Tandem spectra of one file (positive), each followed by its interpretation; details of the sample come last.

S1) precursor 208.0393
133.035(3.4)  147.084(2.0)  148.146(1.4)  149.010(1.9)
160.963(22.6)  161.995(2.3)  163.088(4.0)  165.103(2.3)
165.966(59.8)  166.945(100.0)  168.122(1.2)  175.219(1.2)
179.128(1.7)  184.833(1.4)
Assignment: Reads as inorganic or metal-containing ion. Elutes at 2099 s.

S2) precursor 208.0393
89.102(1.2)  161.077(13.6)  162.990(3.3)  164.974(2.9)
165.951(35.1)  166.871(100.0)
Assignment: Reads as inorganic or metal-containing ion. Elutes at 2098 s.

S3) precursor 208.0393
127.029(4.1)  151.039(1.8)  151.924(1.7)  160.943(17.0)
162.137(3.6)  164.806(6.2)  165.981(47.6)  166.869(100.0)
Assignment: Reads as inorganic or metal-containing ion. This scan alone may not settle the call. Elutes at 2097 s.

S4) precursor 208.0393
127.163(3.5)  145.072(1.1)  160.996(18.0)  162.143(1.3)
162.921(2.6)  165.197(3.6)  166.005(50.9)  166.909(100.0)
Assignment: Reads as inorganic or metal-containing ion. This scan alone may not settle the call. Elutes at 2096 s.

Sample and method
Species: Thalassiosira pseudonana
Instrument: Thermo Scientific LTQ FT Ultra
Preparation in this study: Extracts reconstituted in 90:10 water:acetonitrile; reverse-phase Synergi Fusion-RP column; LTQ FT Ultra, ESI positive, m/z 100-1000.
Extract: 90:10 water:acetonitrile
Method: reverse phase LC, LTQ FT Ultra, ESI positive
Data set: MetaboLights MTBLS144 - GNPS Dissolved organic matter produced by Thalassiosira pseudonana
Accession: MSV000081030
